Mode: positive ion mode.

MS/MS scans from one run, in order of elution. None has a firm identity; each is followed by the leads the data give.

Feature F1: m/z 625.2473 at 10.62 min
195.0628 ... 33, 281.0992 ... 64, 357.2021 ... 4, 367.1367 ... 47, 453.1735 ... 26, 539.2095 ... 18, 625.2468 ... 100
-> [M+Na]+ of C28H42O14; best candidate, uncertain: CC1CC(=O)OC(C)CC(=O)OC(C)CC(=O)OC(C)CC(=O)OC(C)CC(=O)OC(C)CC(=O)OC(C)CC(=O)O1.
Assigned peaks: 195.0628: C8H12NaO4+; 281.0992: C12H18NaO6+; 357.2021: C20H30NaO4+; 625.2468: C28H42NaO14+ precursor
Chance of each structure for C28H42O14 [M+Na]+: CC1CC(=O)OC(C)CC(=O)OC(C)CC(=O)OC(C)CC(=O)OC(C)CC(=O)OC(C)CC(=O)OC(C)CC(=O)O1 (0.59); CCC1OC(=O)C(CC)OC(=O)C(CC)OC(=O)C(CC)OC(=O)C(CC)OC(=O)C(CC)OC(=O)C(CC)OC1=O (0.06); not listed (0.35)

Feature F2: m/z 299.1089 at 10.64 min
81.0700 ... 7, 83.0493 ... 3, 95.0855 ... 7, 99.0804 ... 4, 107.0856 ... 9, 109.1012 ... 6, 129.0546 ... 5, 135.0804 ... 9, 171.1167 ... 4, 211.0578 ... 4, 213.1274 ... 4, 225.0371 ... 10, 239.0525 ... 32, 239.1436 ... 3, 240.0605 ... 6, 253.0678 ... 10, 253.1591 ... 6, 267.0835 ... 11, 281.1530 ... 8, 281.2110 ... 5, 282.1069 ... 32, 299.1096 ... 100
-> Mass differences fit CH4O to 267.0835, C2H6O to 253.0678. Small ions: 171.1167 C13H15+, 109.1012 C8H13+, 107.0856 C8H11+, 95.0855 C7H11+, 83.0493 C5H7O+, 81.0700 C6H9+. Candidate ion formulas, none certain: C18H19O2S+, score 0.09.

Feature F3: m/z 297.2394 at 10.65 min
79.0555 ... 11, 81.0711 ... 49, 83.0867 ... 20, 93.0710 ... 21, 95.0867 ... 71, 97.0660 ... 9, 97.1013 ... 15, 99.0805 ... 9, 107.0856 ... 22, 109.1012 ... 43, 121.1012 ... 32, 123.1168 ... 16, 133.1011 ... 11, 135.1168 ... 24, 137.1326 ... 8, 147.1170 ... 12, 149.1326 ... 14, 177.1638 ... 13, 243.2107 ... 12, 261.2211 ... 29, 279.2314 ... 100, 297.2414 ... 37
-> Small ions: 97.1013 C7H13+.

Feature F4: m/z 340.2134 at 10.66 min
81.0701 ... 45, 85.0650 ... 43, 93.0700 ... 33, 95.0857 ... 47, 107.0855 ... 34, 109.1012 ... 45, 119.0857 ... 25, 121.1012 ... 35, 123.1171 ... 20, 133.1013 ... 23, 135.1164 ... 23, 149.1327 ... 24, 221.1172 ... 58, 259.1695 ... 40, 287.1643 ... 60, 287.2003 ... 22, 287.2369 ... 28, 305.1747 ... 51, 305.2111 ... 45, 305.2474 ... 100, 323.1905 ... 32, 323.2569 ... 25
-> Ion formula probably C18H30NO5+. This scan alone may not settle the call.
Assigned peaks: 81.0701: C6H9+; 85.0650: C5H9O+; 93.0700: C7H9+; 95.0857: C7H11+; 107.0855: C8H11+; 109.1012: C8H13+; 119.0857: C9H11+; 121.1012: C9H13+; 123.1171: C9H15+; 133.1013: C10H13+; 135.1164: C10H15+; 149.1327: C11H17+ (loss of C7H13NO5); 221.1172: C13H17O3+ (loss of C5H13NO2); 259.1695: C17H23O2+ (loss of CH7NO3); 287.1643: C18H23O3+ (loss of 2 H2O + NH3); 305.1747: C18H25O4+ (loss of H2O + NH3)

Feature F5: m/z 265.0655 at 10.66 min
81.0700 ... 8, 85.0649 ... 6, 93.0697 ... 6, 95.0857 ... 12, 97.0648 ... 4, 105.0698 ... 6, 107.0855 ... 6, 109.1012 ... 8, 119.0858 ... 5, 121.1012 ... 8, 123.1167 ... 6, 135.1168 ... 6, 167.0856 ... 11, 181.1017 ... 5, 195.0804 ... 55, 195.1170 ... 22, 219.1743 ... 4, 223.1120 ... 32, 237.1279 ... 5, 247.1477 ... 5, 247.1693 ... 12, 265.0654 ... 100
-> Ion formula probably C15H14NaOS+. This ion alone may not settle the call.
Assigned peaks: 81.0700: C6H9+ (loss of C9H5NaOS); 85.0649: C5H9O+ (loss of C10H5NaS); 93.0697: C7H9+ (loss of C8H5NaOS); 95.0857: C7H11+ (loss of C8H3NaOS); 97.0648: C6H9O+ (loss of C9H5NaS); 105.0698: C8H9+ (loss of C7H5NaOS); 107.0855: C8H11+ (loss of C7H3NaOS); 119.0858: C9H11+ (loss of C6H3NaOS); 167.0856: C13H11+ (loss of C2H3NaOS); 181.1017: C14H13+ (loss of CHNaOS); 195.0804: C14H11O+ (loss of CH3NaS); 265.0654: C15H14NaOS+ precursor

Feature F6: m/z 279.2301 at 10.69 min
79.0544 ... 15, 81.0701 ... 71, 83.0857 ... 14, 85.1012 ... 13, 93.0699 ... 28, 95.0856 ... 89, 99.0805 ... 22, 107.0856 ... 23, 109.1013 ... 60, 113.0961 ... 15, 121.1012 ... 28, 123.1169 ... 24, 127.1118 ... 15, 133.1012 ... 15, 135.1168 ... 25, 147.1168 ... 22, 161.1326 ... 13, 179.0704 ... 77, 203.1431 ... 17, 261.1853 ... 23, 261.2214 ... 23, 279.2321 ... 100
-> Probably FA 18:3, C18H30O2, as [M+H]+.
Assigned peaks: 79.0544: C6H7+; 81.0701: C6H9+ (loss of C12H22O2); 83.0857: C6H11+ (loss of C12H20O2); 85.1012: C6H13+ (loss of C12H18O2); 93.0699: C7H9+ (loss of C11H22O2); 95.0856: C7H11+ (loss of C11H20O2); 99.0805: C6H11O+ (loss of C12H20O); 107.0856: C8H11+ (loss of C10H20O2); 109.1013: C8H13+ (loss of C10H18O2); 113.0961: C7H13O+ (loss of C11H18O); 121.1012: C9H13+ (loss of C9H18O2); 123.1169: C9H15+ (loss of C9H16O2); 127.1118: C8H15O+ (loss of C10H16O); 133.1012: C10H13+ (loss of C8H18O2); 135.1168: C10H15+ (loss of C8H16O2); 147.1168: C11H15+ (loss of C7H16O2); 161.1326: C12H17+ (loss of C6H14O2); 261.2214: C18H29O+ (loss of H2O); 279.2321: C18H31O2+ precursor

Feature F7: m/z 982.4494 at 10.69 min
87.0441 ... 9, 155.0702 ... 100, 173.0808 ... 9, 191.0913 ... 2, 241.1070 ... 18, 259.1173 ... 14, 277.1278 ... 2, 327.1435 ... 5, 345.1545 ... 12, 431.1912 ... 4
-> C44H72NO23+; most likely C44H68O23 as [M+NH4]+. No structure assigned.
Assigned peaks: 87.0441: C4H7O2+; 155.0702: C8H11O3+; 173.0808: C8H13O4+; 241.1070: C12H17O5+; 259.1173: C12H19O6+; 327.1435: C16H23O7+; 345.1545: C16H25O8+; 431.1912: C20H31O10+
Chance of each structure for C44H68O23 [M+NH4]+: CC(O)CC(=O)OC(C)CC(=O)OC(C)CC(=O)OC(C)CC(=O)OC(C)CC(=O)OC(C)CC(=O)OC(C)CC(=O)OC(C)CC(=O)OC(C)CC(=O)OC(C)CC(=O)OC(C)CC(=O)O (in silico) (0.20); not listed (0.80)

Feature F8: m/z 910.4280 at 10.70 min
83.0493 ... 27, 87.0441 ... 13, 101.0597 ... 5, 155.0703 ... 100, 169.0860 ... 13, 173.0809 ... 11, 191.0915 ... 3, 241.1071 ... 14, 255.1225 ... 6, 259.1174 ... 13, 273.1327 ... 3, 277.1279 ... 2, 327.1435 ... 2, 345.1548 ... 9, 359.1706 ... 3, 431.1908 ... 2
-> Ion formula probably C41H68NO21+.
Assigned peaks: 83.0493: C5H7O+; 87.0441: C4H7O2+; 101.0597: C5H9O2+; 155.0703: C8H11O3+; 169.0860: C9H13O3+; 173.0809: C8H13O4+; 241.1071: C12H17O5+; 255.1225: C13H19O5+; 259.1174: C12H19O6+; 345.1548: C16H25O8+
